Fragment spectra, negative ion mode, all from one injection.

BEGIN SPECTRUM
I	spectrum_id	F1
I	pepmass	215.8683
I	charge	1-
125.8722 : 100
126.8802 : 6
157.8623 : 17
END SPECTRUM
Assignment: Reads as inorganic or metal-containing ion. (p = 0.80). Observed at 4.6 min.

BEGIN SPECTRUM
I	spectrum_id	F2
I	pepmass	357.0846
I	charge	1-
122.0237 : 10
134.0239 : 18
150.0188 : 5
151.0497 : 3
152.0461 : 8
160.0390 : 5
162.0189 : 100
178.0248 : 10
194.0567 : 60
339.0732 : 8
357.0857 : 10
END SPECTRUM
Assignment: No formula scored well. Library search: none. Observed at 5.0 min.

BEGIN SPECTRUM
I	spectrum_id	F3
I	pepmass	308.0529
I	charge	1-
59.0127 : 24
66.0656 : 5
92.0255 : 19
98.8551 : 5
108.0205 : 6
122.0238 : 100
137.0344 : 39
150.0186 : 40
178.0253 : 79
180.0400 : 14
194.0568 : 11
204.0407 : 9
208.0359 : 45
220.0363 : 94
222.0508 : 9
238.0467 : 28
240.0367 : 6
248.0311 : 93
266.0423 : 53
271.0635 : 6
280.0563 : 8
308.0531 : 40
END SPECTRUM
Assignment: Tentative composition C12H10N3O7-. (p = 0.51). Observed at 5.2 min.
Peak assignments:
  308.0531 C12H10N3O7- (precursor)
  280.0563 C11H10N3O6- (loss of CO)
  248.0311 C10H6N3O5- (loss of C2H4O2)
  238.0467 C9H8N3O5- (loss of C3H2O2)
  222.0508 C9H8N3O4- (loss of C3H2O3)
  220.0363 C9H6N3O4- (loss of C3H4O3)
  208.0359 C8H6N3O4-
  204.0407 C9H6N3O3-
  194.0568 C8H8N3O3-
  180.0400 C7H6N3O3-
  178.0253 C7H4N3O3-
  150.0186 C7H4NO3-
  122.0238 C6H4NO2-
  108.0205 C4H2N3O-
  92.0255 C4H2N3-

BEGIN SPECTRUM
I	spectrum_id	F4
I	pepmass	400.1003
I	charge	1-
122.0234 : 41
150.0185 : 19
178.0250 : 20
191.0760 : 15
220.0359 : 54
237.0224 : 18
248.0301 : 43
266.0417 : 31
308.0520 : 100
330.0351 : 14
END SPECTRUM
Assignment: Mass differences fit C6H12O6 to 220.0359. No formula scored well. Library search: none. Observed at 5.3 min.

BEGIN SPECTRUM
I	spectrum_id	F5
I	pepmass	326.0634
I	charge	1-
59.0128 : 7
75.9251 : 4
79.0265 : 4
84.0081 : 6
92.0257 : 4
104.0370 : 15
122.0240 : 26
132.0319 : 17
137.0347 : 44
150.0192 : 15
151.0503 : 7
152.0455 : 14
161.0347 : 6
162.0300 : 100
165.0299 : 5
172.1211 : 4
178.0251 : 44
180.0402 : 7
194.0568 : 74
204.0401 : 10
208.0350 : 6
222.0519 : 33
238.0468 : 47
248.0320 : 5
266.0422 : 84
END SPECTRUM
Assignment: Mass differences fit C2H4O2 to 266.0422. Tentative formulas, best first: C12H12N3O8- 0.13. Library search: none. Observed at 5.5 min.

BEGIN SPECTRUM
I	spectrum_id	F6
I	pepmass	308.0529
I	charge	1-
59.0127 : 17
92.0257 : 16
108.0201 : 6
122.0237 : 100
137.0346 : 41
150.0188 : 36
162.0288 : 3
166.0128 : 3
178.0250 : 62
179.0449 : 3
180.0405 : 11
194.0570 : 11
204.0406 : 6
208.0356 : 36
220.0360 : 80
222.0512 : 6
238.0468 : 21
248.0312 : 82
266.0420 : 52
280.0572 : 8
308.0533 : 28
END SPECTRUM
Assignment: Tentative composition C12H10N3O7-. (p = 0.51). Observed at 5.9 min.
Peak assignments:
  308.0533 C12H10N3O7- (precursor)
  280.0572 C11H10N3O6- (loss of CO)
  248.0312 C10H6N3O5- (loss of C2H4O2)
  238.0468 C9H8N3O5- (loss of C3H2O2)
  222.0512 C9H8N3O4- (loss of C3H2O3)
  220.0360 C9H6N3O4- (loss of C3H4O3)
  208.0356 C8H6N3O4-
  204.0406 C9H6N3O3-
  194.0570 C8H8N3O3-
  180.0405 C7H6N3O3-
  178.0250 C7H4N3O3-
  150.0188 C7H4NO3-
  122.0237 C6H4NO2-
  108.0201 C4H2N3O-
  92.0257 C4H2N3-
  59.0127 C2H3O2-

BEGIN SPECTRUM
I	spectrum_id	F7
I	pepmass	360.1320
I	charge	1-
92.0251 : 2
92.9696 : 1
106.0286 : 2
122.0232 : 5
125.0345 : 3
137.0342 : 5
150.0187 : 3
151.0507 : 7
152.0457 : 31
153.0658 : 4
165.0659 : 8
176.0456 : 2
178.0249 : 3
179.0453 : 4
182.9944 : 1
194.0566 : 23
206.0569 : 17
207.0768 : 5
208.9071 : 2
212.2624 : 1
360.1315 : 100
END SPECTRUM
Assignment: No formula scored well. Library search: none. Observed at 6.0 min.

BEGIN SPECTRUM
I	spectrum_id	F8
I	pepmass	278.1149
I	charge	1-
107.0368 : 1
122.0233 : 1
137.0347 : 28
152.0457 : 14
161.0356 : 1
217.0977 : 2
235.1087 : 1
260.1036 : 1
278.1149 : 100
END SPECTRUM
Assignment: Tentative formulas, best first: C13H16N3O4- 0.25. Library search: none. Observed at 6.3 min.

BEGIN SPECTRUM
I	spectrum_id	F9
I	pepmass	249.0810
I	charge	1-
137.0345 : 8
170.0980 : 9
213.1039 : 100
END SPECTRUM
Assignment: Mass differences fit HCl to 213.1039. Tentative formulas, best first: C11H19ClO2P- 0.14. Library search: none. Observed at 6.9 min.

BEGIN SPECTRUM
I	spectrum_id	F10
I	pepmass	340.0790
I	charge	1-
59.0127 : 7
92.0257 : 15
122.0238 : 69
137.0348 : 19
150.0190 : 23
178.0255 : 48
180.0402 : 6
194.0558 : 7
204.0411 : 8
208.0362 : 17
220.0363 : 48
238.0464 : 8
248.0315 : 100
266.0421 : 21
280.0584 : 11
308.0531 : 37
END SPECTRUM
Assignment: Mass differences fit CH4O to 308.0531, C2H4O2 to 280.0584, C5H8O4 to 208.0362, C6H10O5 to 178.0255. No formula scored well. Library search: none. Observed at 7.1 min.

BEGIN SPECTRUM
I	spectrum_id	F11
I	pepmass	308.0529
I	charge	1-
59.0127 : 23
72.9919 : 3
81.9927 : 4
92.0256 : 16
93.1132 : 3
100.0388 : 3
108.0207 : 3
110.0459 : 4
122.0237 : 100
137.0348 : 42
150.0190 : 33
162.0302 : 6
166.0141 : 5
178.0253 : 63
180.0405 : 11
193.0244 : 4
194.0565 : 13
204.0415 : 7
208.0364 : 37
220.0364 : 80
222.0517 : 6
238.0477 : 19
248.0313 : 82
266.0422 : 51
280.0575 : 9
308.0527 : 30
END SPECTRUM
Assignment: Tentative composition C12H10N3O7-. (p = 0.51). Observed at 7.1 min.
Peak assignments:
  308.0527 C12H10N3O7- (precursor)
  238.0477 C11H10O6-•
  222.0517 C9H8N3O4- (loss of C3H2O3)
  220.0364 C9H6N3O4- (loss of C3H4O3)
  208.0364 C8H6N3O4-
  204.0415 C9H6N3O3-
  194.0565 C8H8N3O3-
  180.0405 C7H6N3O3-
  178.0253 C7H4N3O3-
  166.0141 C7H4NO4-
  162.0302 C7H4N3O2-
  150.0190 C7H4NO3-
  122.0237 C6H4NO2-
  92.0256 C4H2N3-

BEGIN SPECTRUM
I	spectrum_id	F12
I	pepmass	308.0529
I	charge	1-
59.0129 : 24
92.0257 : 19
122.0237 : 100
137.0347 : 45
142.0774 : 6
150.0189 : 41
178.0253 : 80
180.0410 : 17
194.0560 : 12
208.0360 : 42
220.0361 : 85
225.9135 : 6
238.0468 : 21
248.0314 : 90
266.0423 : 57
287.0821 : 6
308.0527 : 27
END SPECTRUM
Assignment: Tentative composition C12H10N3O7-. (p = 0.51). Observed at 7.7 min.
Peak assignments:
  308.0527 C12H10N3O7- (precursor)
  238.0468 C9H8N3O5- (loss of C3H2O2)
  220.0361 C9H6N3O4- (loss of C3H4O3)
  208.0360 C8H6N3O4-
  194.0560 C8H8N3O3-
  180.0410 C7H6N3O3-
  178.0253 C7H4N3O3-
  150.0189 C7H4NO3-
  122.0237 C6H4NO2-
  92.0257 C4H2N3-
  59.0129 C2H3O2-

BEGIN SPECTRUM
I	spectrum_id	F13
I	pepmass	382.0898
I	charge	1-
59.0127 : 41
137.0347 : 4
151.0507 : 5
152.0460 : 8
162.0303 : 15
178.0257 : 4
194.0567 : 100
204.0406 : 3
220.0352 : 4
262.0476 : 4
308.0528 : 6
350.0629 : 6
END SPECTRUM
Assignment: Tentative formulas, best first: C16H20N3O4S2- 0.26. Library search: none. Observed at 8.9 min.

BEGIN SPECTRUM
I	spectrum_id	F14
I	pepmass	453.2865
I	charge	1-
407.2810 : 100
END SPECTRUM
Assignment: Ion formula C25H41O7-; adduct and structure open. A better scan would help confirm this. Observed at 9.1 min.

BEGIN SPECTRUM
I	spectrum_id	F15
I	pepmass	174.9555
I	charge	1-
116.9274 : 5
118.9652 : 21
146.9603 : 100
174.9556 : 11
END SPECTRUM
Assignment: Likely calcium adduct ion: CaC3H3O6-. (p = 0.89). Observed at 10.8 min.

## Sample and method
Source: Homo sapiens
Instrument: Thermo Q Exactive HF hybrid Orbitrap
Study design: Targeted LC-MS/MS of short chain fatty acids in stool from children at high risk of peanut allergy. Stool was sampled in infancy and again in mid-childhood, and children were grouped by whether they developed peanut allergy by mid-childhood.
Material: stool
Method: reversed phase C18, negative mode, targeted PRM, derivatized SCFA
Clinical group: no peanut allergy
Time: infancy
Run details: chromatography: Reversed phase; Acquity BEH C18 (150 x 2mm, 1.7um)
Title: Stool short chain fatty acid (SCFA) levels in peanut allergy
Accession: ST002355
